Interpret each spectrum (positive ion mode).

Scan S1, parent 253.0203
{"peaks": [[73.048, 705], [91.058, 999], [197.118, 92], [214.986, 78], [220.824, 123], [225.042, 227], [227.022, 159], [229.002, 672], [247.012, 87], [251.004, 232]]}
Reads as iron adduct ion (FeC7H17O4S+). Confidence 0.92. Elutes at 16.6 min.

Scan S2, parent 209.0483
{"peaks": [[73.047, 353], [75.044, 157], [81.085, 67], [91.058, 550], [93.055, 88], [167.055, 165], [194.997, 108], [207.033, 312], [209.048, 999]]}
Reads as metal adduct ion. Confidence 0.97. Elutes at 16.7 min.

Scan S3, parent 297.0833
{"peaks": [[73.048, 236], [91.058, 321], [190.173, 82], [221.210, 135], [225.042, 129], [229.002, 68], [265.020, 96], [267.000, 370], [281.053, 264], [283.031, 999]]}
Reads as iron adduct ion (FeC10H25O4S+). Confidence 0.68. Elutes at 16.9 min.

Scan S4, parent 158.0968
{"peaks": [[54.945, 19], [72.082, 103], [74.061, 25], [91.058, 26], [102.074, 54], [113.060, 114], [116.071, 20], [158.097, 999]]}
Best ion formula, uncertain: C11H12N+. May be an in-source fragment. Elutes at 16.9 min.

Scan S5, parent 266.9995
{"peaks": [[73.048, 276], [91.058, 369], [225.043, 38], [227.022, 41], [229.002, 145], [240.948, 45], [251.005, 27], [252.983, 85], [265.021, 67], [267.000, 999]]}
Reads as metal adduct ion. Confidence 0.59. Elutes at 17.0 min.

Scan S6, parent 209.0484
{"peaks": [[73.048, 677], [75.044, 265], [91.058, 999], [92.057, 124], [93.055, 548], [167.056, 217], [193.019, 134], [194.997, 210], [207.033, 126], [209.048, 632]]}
Reads as metal adduct ion. Confidence 0.97. Elutes at 17.1 min.

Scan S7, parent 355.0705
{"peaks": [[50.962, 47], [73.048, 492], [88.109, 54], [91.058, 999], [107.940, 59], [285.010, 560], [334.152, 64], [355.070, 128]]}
Reads as siloxane background ion. Confidence 0.95. Elutes at 17.2 min.

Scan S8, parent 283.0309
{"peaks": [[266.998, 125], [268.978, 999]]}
Reads as inorganic or metal-containing ion. Confidence 0.80. Elutes at 17.2 min.

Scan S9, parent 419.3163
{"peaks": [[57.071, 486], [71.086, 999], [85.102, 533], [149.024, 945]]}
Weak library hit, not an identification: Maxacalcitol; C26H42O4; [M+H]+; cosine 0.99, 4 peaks. Ranked ion formulas (unconfirmed): C26H43O4+ (73% of fragment height). The first would be C26H42O4 as [M+H]+. If C26H43O4+: main product ions: 149.024 C8H5O3+, 85.102 C6H13+, 71.086 C5H11+, 57.071 C4H9+. Elutes at 17.2 min.

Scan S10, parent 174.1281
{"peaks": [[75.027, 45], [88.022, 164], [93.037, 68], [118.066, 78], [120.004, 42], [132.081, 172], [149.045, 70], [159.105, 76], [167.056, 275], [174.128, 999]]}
Composition C12H16N+; not identified further. This scan alone may not settle the call. Elutes at 17.2 min.

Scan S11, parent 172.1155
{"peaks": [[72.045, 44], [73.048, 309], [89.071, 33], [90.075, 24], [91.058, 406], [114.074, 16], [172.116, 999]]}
Low-mass fragments fit 89.071 C3H9N2O+. Elutes at 17.2 min.

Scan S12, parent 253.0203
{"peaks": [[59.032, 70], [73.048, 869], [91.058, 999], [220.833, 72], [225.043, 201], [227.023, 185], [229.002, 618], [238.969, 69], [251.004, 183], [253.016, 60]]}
Reads as iron adduct ion (FeC7H17O4S+). Confidence 0.92. Elutes at 17.2 min.

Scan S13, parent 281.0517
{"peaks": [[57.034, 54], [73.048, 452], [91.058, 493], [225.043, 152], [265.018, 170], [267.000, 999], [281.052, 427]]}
Reads as siloxane background ion. Confidence 0.95. Elutes at 17.3 min.

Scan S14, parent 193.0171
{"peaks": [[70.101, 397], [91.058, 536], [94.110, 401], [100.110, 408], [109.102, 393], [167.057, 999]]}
Reads as siloxane background ion. This scan alone may not settle the call. Confidence 0.93. Elutes at 17.3 min.

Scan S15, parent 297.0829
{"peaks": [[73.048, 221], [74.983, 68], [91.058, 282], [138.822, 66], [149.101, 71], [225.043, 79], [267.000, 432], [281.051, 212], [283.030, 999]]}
Reads as iron adduct ion (FeC10H25O4S+). Confidence 0.68. Elutes at 17.4 min.

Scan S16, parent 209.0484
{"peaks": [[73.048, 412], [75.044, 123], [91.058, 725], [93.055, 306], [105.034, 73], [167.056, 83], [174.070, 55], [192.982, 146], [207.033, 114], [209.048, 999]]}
Reads as metal adduct ion. Confidence 0.97. Elutes at 17.5 min.

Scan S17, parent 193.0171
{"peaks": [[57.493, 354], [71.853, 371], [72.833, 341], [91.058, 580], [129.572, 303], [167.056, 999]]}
Reads as siloxane background ion. Confidence 0.95. Elutes at 17.6 min.

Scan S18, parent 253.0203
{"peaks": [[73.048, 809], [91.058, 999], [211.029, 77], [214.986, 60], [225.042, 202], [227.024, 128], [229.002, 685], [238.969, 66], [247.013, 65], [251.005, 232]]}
Reads as iron adduct ion (FeC7H17O4S+). Confidence 0.92. Elutes at 17.6 min.

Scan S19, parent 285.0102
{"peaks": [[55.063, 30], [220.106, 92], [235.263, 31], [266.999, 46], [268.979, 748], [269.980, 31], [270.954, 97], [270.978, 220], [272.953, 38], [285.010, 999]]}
Reads as inorganic or metal-containing ion. Confidence 0.80. Elutes at 17.7 min.

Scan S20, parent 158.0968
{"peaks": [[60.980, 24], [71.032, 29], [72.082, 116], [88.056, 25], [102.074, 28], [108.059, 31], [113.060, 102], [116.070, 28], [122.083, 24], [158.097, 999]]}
Best ion formula, uncertain: C11H12N+. May be an in-source fragment. Elutes at 17.7 min.

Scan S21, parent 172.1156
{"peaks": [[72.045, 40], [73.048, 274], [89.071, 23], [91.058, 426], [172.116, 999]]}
Low-mass fragments fit 89.071 C3H9N2O+. Elutes at 17.7 min.

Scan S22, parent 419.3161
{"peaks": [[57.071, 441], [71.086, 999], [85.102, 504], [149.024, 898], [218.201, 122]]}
Ranked ion formulas (unconfirmed): C26H43O4+ (59% of fragment height). The first would be C26H42O4 as [M+H]+. If C26H43O4+: fragment formulas: 149.024 C8H5O3+, 85.102 C6H13+, 71.086 C5H11+, 57.071 C4H9+. Elutes at 17.7 min.

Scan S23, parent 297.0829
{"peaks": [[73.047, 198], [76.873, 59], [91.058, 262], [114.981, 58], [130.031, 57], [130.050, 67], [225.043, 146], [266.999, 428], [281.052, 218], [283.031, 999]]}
Reads as iron adduct ion (FeC10H25O4S+). Confidence 0.68. Elutes at 17.8 min.

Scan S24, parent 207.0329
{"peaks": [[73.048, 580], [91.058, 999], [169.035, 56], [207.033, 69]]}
Reads as metal adduct ion. Confidence 0.89. Elutes at 17.9 min.

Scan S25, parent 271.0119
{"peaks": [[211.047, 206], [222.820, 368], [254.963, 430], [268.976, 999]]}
Reads as inorganic or metal-containing ion. Confidence 0.65. Elutes at 18.0 min.

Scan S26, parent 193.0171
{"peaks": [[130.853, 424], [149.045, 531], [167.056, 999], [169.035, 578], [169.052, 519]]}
Reads as siloxane background ion. This scan alone may not settle the call. Confidence 0.93. Elutes at 18.0 min.

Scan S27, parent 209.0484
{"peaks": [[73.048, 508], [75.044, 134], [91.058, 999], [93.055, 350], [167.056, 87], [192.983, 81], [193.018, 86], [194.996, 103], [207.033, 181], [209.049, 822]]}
Reads as metal adduct ion. Confidence 0.97. Elutes at 18.0 min.

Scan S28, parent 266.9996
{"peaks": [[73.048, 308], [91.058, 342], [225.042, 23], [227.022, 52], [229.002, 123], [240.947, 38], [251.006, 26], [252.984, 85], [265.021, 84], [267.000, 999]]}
Reads as metal adduct ion. Confidence 0.59. Elutes at 18.0 min.

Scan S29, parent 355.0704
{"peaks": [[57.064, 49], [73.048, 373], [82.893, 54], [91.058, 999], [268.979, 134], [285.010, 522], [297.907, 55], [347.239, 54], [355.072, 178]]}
Reads as siloxane background ion. Confidence 0.95. Elutes at 18.0 min.

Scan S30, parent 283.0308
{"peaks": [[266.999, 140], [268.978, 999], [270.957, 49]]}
Reads as inorganic or metal-containing ion. Confidence 0.80. Elutes at 18.0 min.

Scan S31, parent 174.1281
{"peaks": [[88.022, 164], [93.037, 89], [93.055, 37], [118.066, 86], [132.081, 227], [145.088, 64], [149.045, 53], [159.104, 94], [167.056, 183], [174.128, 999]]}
Composition C12H16N+; not identified further. This scan alone may not settle the call. Elutes at 18.0 min.

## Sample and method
MS platform: Q Exactive HF
Run details: run type: blank
Dataset: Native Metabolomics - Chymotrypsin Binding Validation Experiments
